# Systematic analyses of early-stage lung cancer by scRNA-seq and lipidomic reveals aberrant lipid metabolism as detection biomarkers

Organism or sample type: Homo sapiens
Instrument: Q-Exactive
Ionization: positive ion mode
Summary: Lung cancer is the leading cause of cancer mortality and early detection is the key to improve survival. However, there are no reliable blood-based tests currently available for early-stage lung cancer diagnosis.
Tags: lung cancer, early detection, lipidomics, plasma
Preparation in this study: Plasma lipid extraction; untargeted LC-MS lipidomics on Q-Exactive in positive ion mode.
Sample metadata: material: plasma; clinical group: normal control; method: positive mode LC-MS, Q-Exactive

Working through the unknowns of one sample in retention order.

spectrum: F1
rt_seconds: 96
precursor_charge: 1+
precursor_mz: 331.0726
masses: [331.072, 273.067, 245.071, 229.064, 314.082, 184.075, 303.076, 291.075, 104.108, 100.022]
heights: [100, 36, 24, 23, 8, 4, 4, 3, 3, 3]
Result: Precursor loses C3H2O3 to 245.071. Small ions: 104.108 C5H14NO+. Formula candidates: C14H16N2NaO4S+ (score 0.15, explains 74%); C11H15N4O6S+ (score 0.09, explains 83%).

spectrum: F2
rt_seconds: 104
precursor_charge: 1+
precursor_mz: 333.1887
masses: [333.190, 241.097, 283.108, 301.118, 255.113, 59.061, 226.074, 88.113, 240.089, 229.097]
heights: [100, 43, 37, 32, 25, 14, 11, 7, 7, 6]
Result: Small ions: 88.113 C5H14N+, 59.061 C2H7N2+.

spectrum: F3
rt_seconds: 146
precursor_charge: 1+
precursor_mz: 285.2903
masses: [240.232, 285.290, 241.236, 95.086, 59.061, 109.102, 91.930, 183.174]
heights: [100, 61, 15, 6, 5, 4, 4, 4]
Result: Likely N-[3-(Dimethylamino)propyl]dodecanamide, CCCCCCCCCCCC(=O)NCCCN(C)C or a close isomer (C17H36N2O, [M+H]+). Estimated probability 0.88.
Ranked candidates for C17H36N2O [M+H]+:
  N-[3-(Dimethylamino)propyl]dodecanamide, CCCCCCCCCCCC(=O)NCCCN(C)C: 88%
  none of these: 12%
Peak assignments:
  59.061: C2H7N2+
  95.086: C7H11+ (C10H26N2O lost)
  109.102: C8H13+ (C9H24N2O lost)
  183.174: C12H23O+ (C5H14N2 lost)
  240.232: C15H30NO+ (C2H7N lost)
  285.290: C17H37N2O+ (precursor)

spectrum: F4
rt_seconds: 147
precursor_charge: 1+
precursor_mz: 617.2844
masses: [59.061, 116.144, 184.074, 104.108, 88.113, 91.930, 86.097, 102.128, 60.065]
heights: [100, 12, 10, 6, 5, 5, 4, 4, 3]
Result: Small ions: 116.144 C7H18N+, 104.108 C5H14NO+, 88.113 C5H14N+, 59.061 C2H7N2+.

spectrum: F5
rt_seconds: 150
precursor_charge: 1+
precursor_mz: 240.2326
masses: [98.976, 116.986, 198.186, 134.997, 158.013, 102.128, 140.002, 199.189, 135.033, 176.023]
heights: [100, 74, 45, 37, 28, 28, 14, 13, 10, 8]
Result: Best ion formula, uncertain: C15H30NO+. Much of the strong signal is not assigned to this ion.

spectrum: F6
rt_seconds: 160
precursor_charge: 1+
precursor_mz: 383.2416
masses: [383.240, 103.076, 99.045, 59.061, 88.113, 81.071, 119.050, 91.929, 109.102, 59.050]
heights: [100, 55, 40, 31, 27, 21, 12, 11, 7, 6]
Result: Small ions: 109.102 C8H13+, 88.113 C5H14N+, 81.071 C6H9+, 59.061 C2H7N2+, 59.050 C3H7O+.

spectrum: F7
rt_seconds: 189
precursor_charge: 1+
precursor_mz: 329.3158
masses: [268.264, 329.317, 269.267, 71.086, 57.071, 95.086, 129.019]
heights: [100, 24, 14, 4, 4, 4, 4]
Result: Likely N,N-dimethyl-3-(tetradecanoylamino)propan-1-amine oxide, CCCCCCCCCCCCCC(=O)NCCC[N+](C)(C)[O-] or a close isomer (C19H40N2O2, [M+H]+). Estimated probability 0.71.
Ranked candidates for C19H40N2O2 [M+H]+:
  N,N-dimethyl-3-(tetradecanoylamino)propan-1-amine oxide, CCCCCCCCCCCCCC(=O)NCCC[N+](C)(C)[O-]: 71%
  none of these: 29%
Peak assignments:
  57.071: C4H9+
  71.086: C5H11+
  268.264: C17H34NO+ (C2H7NO lost)
  329.317: C19H41N2O2+ (precursor)

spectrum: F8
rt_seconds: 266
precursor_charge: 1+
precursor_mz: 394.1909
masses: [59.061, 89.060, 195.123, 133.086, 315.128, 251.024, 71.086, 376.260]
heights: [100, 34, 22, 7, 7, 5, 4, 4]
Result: Small ions: 89.060 C4H9O2+, 59.061 C2H7N2+. Often a marker: 89.060 (polyethylene glycol unit); isomers are possible.

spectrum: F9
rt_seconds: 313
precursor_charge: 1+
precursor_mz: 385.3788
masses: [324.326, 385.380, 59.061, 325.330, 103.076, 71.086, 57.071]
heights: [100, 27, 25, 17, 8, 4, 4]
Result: Tentatively N,N-dimethyl-3-(octadecanoylamino)propan-1-amine oxide, CCCCCCCCCCCCCCCCCC(=O)NCCC[N+](C)(C)[O-] or a related isomer (C23H48N2O2, [M+H]+). Estimated probability 0.57.
Ranked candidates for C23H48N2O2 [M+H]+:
  N,N-dimethyl-3-(octadecanoylamino)propan-1-amine oxide, CCCCCCCCCCCCCCCCCC(=O)NCCC[N+](C)(C)[O-]: 57%
  CC(C)CCCCCCCCCCCCCCC(=O)NCCC[N+](C)(C)[O-]: 5%
  none of these: 38%
Peak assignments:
  59.061: C2H7N2+
  71.086: C5H11+
  103.076: C5H11O2+
  324.326: C21H42NO+ (C2H7NO lost)
  385.380: C23H49N2O2+ (precursor)

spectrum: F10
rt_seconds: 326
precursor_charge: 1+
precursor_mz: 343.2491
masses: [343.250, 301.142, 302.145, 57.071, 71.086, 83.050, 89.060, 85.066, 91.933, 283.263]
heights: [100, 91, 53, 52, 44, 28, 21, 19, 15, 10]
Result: Small ions: 89.060 C4H9O2+, 71.086 C5H11+, 57.071 C4H9+. Often a marker: 89.060 (polyethylene glycol unit); isomers are possible.

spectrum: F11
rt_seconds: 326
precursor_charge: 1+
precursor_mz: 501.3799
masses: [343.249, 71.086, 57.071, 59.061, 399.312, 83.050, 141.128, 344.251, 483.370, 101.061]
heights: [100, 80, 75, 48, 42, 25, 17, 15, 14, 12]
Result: Precursor loses H2O to 483.370. Small ions: 71.086 C5H11+, 59.061 C2H7N2+, 57.071 C4H9+. Formula candidates: C29H49N4O3+ (score 0.28, explains 94%).

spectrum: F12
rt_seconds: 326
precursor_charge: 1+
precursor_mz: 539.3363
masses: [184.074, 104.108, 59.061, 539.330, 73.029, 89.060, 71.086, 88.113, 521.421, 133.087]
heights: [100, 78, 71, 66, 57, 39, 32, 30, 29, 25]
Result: Small ions: 104.108 C5H14NO+, 89.060 C4H9O2+, 88.113 C5H14N+, 73.029 C3H5O2+, 71.086 C5H11+, 59.061 C2H7N2+. Often a marker: 104.108 (choline), 89.060 (polyethylene glycol unit); isomers are possible.

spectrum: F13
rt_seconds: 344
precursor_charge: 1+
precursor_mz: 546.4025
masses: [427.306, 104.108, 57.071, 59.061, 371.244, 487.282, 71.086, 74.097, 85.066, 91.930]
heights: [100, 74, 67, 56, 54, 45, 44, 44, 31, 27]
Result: Small ions: 104.108 C5H14NO+, 74.097 C4H12N+, 71.086 C5H11+, 59.061 C2H7N2+, 57.071 C4H9+. Often a marker: 104.108 (choline); isomers are possible.

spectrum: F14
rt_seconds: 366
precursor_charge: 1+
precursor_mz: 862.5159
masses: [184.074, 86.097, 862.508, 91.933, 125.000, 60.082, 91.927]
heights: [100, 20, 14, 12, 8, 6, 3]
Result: Small ions: 86.097 C5H12N+, 60.082 C3H10N+.

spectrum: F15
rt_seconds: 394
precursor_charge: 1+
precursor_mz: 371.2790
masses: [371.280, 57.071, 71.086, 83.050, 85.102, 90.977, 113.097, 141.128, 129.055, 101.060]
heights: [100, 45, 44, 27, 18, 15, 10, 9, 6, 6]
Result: Small ions: 85.102 C6H13+, 71.086 C5H11+, 57.071 C4H9+. Formula candidates: C21H39O5+ (score 0.46, explains 73%).

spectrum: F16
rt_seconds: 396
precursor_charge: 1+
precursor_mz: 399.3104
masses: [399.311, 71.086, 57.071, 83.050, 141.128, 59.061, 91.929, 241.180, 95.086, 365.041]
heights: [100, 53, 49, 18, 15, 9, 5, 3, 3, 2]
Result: Formula candidates: C23H43O5+ (score 0.78, explains 70%). If right, neutral C23H42O5, [M+H]+. If C23H43O5+: fragments: 241.180 C14H25O3+, 141.128 C9H17O+, 95.086 C7H11+, 83.050 C5H7O+, 71.086 C5H11+, 57.071 C4H9+.

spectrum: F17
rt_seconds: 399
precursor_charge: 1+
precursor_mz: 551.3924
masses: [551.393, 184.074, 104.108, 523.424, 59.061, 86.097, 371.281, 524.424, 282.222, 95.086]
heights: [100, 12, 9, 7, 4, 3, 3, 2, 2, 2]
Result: Small ions: 104.108 C5H14NO+, 95.086 C7H11+, 86.097 C5H12N+, 59.061 C2H7N2+. Often a marker: 104.108 (choline); isomers are possible.

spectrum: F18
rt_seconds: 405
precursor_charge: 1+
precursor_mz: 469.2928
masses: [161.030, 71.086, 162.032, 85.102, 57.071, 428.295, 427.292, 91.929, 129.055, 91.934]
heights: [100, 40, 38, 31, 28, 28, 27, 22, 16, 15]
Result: Best ion formula, uncertain: C24H46KO6+. This ion alone may not settle the call.

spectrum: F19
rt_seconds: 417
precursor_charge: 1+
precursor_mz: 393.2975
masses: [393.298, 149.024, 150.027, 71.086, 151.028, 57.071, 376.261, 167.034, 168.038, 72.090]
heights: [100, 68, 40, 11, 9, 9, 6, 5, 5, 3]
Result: Ion formula C22H42NaO4+; adduct and structure open.

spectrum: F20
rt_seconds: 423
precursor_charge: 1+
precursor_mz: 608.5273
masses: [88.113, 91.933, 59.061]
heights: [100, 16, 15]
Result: Best ion formula, uncertain: C37H70NO5+. Estimated probability 0.65.

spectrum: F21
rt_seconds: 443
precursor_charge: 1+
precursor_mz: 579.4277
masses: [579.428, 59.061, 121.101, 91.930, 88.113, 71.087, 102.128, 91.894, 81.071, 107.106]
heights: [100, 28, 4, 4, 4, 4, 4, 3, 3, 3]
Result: Small ions: 102.128 C6H16N+, 88.113 C5H14N+, 81.071 C6H9+, 71.087 C5H11+, 59.061 C2H7N2+.

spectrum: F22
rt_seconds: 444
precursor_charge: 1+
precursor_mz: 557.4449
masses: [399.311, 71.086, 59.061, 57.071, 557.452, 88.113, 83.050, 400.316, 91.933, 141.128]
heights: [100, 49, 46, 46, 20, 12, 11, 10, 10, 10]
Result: Small ions: 88.113 C5H14N+, 71.086 C5H11+, 59.061 C2H7N2+, 57.071 C4H9+.

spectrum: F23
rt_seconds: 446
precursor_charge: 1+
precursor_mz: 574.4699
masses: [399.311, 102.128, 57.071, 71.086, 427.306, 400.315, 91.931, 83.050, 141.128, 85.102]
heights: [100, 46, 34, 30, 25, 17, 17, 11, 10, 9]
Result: Best ion formula, uncertain: C32H64NO7+. Estimated probability 0.55.
Peak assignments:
  57.071: C4H9+
  71.086: C5H11+
  83.050: C5H7O+
  85.102: C6H13+
  102.128: C6H16N+
  141.128: C9H17O+
  399.311: C23H43O5+ (C9H21NO2 lost)

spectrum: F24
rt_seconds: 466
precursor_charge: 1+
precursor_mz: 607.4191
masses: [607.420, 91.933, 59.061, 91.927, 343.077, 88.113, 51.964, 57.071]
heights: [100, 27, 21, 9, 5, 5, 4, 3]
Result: Best ion formula, uncertain: C35H59O8+. This ion alone may not settle the call.

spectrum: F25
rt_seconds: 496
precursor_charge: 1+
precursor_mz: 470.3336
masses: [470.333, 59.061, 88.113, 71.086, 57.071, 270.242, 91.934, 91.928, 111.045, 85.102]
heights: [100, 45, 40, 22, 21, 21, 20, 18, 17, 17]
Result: Small ions: 88.113 C5H14N+, 85.102 C6H13+, 71.086 C5H11+, 59.061 C2H7N2+, 57.071 C4H9+.

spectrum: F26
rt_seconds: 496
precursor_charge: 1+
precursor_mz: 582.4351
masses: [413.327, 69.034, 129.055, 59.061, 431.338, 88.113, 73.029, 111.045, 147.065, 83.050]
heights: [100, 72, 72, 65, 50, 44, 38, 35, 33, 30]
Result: Best ion formula, uncertain: C33H60NO7+. Estimated probability 0.50.
Peak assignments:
  69.034: C4H5O+
  73.029: C3H5O2+
  83.050: C5H7O+
  111.045: C6H7O2+
  129.055: C6H9O3+
  147.065: C6H11O4+
  413.327: C24H45O5+ (C9H15NO2 lost)
  431.338: C24H47O6+ (C9H13NO lost)

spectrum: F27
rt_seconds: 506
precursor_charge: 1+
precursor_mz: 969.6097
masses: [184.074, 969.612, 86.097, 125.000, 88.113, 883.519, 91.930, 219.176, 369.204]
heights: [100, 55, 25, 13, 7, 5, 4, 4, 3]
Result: Small ions: 88.113 C5H14N+, 86.097 C5H12N+.

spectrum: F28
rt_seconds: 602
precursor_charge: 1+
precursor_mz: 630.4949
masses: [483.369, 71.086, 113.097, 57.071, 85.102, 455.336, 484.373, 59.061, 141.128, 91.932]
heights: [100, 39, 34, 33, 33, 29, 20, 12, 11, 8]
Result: C35H68NO8+; most likely C35H64O8 as [M+NH4]+. No structure assigned. Estimated probability 0.94.
Ranked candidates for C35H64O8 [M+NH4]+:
  CCCCCCCCC(=O)OCC(COC(=O)CCCC)(COC(=O)CCCCCC)COC(=O)CCCCCCCC (in silico): 17%
  none of these: 83%
Peak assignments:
  57.071: C4H9+
  71.086: C5H11+
  85.102: C6H13+
  113.097: C7H13O+
  141.128: C9H17O+
  455.336: C26H47O6+ (C9H21NO2 lost)
  483.369: C28H51O6+ (C7H17NO2 lost)

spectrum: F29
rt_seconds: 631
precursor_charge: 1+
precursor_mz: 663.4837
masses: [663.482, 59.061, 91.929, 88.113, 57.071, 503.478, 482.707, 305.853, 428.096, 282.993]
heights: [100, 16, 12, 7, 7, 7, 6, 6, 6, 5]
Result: Ion formula C37H68NaO8+; adduct and structure open. This ion alone may not settle the call.

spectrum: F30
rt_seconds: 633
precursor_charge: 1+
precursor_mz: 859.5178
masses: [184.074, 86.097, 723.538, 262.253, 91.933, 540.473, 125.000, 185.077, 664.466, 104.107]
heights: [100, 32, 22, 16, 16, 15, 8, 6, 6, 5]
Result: Small ions: 104.107 C5H14NO+, 86.097 C5H12N+.

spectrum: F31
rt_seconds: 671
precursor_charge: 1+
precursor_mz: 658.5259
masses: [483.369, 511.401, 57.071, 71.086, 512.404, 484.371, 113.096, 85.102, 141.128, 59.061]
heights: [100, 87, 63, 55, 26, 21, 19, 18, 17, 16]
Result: C37H72NO8+; most likely C37H68O8 as [M+NH4]+. No structure assigned. Estimated probability 0.94.
Ranked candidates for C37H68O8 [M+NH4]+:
  CCCCC(CC)C(=O)OCC(COC(=O)C(CC)CCCC)(COC(=O)C(CC)CCCC)COC(=O)C(CC)CCCC: 11%
  [2,2-bis(heptanoyloxymethyl)-3-nonanoyloxypropyl] nonanoate, CCCCCCCCC(=O)OCC(COC(=O)CCCCCC)(COC(=O)CCCCCC)COC(=O)CCCCCCCC: 10%
  CCCCCCCCC(=O)OCC(COC(=O)CCCC)(COC(=O)CCCCCCCC)COC(=O)CCCCCCCC (in silico): 6%
  none of these: 73%
Peak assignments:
  57.071: C4H9+
  71.086: C5H11+
  85.102: C6H13+
  113.096: C7H13O+
  141.128: C9H17O+
  483.369: C28H51O6+ (C9H21NO2 lost)
  511.401: C30H55O6+ (C7H17NO2 lost)

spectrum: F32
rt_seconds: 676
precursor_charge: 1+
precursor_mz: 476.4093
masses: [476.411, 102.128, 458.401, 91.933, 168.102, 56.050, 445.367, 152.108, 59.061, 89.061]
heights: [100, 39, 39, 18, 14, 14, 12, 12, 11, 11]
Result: Tentatively CCCCCCNC(=O)CCC(C)C1CCC2C3C(O)CC4CC(O)CCC4(C)C3CCC12C or a related isomer (C30H53NO3, [M+H]+). Estimated probability 0.60.
Ranked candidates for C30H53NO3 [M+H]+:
  CCCCCCNC(=O)CCC(C)C1CCC2C3C(O)CC4CC(O)CCC4(C)C3CCC12C: 30%
  CCCCCCNC(=O)CCC(C)C1CCC2C3CC(O)C4CC(O)CCC4(C)C3CCC12C (in silico): 5%
  none of these: 65%
Peak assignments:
  56.050: C3H6N+
  102.128: C6H16N+
  152.108: C9H14NO+
  168.102: C9H14NO2+
  445.367: C29H49O3+ (CH5N lost)
  458.401: C30H52NO2+ (H2O lost)
  476.411: C30H54NO3+ (precursor)

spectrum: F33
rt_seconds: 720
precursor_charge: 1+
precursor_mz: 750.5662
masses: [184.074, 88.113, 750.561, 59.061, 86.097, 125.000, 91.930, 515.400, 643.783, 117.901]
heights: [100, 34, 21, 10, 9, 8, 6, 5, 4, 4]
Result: Small ions: 88.113 C5H14N+, 86.097 C5H12N+, 59.061 C2H7N2+.

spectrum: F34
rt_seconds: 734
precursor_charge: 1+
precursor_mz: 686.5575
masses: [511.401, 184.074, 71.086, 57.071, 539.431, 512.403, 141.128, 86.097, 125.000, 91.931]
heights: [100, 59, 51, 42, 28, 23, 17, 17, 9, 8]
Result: Small ions: 86.097 C5H12N+, 71.086 C5H11+, 57.071 C4H9+.
